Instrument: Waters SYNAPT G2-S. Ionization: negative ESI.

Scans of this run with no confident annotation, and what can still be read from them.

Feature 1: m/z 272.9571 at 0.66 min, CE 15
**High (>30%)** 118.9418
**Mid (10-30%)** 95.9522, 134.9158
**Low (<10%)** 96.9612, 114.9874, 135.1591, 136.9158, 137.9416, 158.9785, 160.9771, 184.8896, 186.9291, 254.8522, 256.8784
Reads as inorganic or metal-containing ion. Confidence 0.80.

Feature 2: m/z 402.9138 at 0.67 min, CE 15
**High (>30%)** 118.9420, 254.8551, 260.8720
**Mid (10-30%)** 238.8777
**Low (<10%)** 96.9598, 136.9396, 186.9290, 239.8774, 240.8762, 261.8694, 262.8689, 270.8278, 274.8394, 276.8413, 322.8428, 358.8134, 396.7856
Reads as inorganic or metal-containing ion. Confidence 0.80.

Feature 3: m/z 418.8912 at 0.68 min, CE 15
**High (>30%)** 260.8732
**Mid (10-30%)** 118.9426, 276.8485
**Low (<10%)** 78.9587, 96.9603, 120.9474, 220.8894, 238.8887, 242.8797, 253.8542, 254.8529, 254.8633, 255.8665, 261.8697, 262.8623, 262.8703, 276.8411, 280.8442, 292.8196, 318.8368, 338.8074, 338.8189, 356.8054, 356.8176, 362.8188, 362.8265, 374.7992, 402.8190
Reads as inorganic or metal-containing ion. Confidence 0.80.

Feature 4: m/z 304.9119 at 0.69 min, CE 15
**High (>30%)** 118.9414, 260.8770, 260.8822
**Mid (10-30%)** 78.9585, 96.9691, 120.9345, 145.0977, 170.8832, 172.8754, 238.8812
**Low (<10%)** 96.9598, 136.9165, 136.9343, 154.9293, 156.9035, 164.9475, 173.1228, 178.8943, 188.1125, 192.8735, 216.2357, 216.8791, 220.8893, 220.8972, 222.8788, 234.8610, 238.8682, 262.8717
Reads as inorganic or metal-containing ion. Confidence 0.80.

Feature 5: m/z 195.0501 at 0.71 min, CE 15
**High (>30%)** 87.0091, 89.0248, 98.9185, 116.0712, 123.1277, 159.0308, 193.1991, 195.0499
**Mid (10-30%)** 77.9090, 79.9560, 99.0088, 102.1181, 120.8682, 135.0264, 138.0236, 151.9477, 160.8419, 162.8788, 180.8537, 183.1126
Tentative composition C6H11O7-. Much of the strong signal is not assigned to this ion.

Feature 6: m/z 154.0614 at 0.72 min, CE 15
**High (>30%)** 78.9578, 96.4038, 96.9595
Composition C6H8N3O2-; not identified further. This scan alone may not settle the call. Much of the strong signal is not assigned to this ion.

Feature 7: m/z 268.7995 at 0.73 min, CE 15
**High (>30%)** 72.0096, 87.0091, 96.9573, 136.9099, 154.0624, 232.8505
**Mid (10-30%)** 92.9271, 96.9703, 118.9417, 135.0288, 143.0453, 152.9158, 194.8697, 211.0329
Not annotated.

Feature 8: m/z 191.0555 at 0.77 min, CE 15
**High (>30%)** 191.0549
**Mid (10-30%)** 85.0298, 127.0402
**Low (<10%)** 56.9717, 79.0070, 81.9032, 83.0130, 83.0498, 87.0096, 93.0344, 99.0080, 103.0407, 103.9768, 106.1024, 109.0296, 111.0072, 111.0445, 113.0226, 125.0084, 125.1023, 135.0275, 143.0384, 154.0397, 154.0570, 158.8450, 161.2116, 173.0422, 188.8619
C7H11O6-; most likely C7H12O6 as [M-H]-. No structure assigned.

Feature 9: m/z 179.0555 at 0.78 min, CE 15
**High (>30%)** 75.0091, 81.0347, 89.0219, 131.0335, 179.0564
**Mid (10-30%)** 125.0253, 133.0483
Composition C6H11O6-; not identified further. Confidence 1.00.
Peaks: 179.0564 = C6H11O6- precursor; 125.0253 = C6H5O3-; 81.0347 = C5H5O-; 75.0091 = C2H3O3-

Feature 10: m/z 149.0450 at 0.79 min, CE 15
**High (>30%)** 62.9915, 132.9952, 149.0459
Composition C5H9O5-; not identified further. This scan alone may not settle the call. Much of the strong signal is not assigned to this ion.

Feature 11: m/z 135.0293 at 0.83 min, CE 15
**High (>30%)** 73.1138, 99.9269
Composition C4H7O5-; not identified further. This scan alone may not settle the call. Much of the strong signal is not assigned to this ion.

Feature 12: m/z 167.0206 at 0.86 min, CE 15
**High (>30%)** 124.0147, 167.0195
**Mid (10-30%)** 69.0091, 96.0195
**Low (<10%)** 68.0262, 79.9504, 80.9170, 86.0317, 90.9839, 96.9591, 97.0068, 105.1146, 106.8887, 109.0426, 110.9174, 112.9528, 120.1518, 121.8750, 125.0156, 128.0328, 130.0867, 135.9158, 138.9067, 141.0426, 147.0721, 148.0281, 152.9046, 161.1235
Mass differences fit HNCO to 124.0147. Tentative formulas, best first: C5H3N4O3- (score 0.78, explains 37%). If right, neutral C5H4N4O3, [M-H]-. Assuming C5H3N4O3-: fragments: 124.0147 C4H2N3O2-, 96.0195 C3H2N3O-, 69.0091 C2HN2O-. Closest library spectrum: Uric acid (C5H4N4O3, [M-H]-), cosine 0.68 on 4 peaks; too weak to name it.

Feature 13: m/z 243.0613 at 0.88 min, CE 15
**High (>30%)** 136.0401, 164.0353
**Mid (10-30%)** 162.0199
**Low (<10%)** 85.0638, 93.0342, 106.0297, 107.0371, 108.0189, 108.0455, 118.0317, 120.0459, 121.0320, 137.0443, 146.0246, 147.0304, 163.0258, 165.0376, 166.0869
Likely Pseudouridine, O=c1[nH]cc(C2OC(CO)C(O)C2O)c(=O)[nH]1 (C9H12N2O6, [M-H]-). This scan alone may not settle the call. Confidence 0.88.
Peaks: 164.0353 = C8H6NO3-; 136.0401 = C7H6NO2-; 120.0459 = C7H6NO-; 108.0455 = C6H6NO-; 106.0297 = C6H4NO-
Candidates for C9H12N2O6 [M-H]-, with the chance of each: 0.88 Pseudouridine, O=c1[nH]cc(C2OC(CO)C(O)C2O)c(=O)[nH]1; 0.12 something else

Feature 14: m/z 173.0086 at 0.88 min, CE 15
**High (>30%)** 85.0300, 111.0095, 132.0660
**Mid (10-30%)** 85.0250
C6H5O6-; most likely C6H6O6 as [M-H]-. No structure assigned. Confidence 0.74.
Peaks: 111.0095 = C5H3O3-; 85.0300 = C4H5O2-
Candidates, with the chance of each: 0.05 5-oxooxolane-2,3-dicarboxylic acid, O=C1CC(C(=O)O)C(C(=O)O)O1 as [M-H]-; 0.05 2,2-diformylbutanedioic acid, O=CC(C=O)(CC(=O)O)C(=O)O as [M-H]-; 0.04 Citric acid, O=C(O)CC(O)(CC(=O)O)C(=O)O as [M-H-H2O]-; 0.86 something else

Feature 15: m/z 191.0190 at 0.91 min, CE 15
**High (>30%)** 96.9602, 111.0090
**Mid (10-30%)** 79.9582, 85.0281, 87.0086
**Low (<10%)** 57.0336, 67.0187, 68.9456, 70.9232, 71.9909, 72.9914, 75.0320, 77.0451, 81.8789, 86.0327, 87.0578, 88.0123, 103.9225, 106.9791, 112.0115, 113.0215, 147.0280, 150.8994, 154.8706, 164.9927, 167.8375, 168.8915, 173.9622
[M-H]- of C6H8O7; best candidate, uncertain: Citric acid, O=C(O)CC(O)(CC(=O)O)C(=O)O. Confidence 0.56.
Peaks: 111.0090 = C5H3O3-; 87.0086 = C3H3O3-; 67.0187 = C4H3O-
Candidates for C6H8O7 [M-H]-, with the chance of each: 0.56 Citric acid, O=C(O)CC(O)(CC(=O)O)C(=O)O; 0.11 2-(dioxiran-3-ylmethyl)-2-hydroxybutanedioic acid, O=C(O)CC(O)(CC1OO1)C(=O)O; 0.04 2-(1-hydroperoxyethenyl)-2-hydroxybutanedioic acid, C=C(OO)C(O)(CC(=O)O)C(=O)O; 0.29 something else

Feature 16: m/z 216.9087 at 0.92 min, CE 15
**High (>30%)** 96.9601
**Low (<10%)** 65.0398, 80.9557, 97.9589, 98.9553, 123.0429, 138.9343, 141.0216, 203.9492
Reads as inorganic or metal-containing ion. Confidence 0.80.

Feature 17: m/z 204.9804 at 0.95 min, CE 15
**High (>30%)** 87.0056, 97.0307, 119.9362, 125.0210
Tentative composition C6H5O6S-. Much of the strong signal is not assigned to this ion.

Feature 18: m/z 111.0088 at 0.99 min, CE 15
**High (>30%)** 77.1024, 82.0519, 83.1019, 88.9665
Composition C5H3O3-; not identified further. Much of the strong signal is not assigned to this ion.

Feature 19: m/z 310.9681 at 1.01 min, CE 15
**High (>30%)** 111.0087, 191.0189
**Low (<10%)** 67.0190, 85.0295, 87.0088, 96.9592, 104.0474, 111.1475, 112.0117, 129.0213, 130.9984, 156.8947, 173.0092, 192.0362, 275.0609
No annotation.
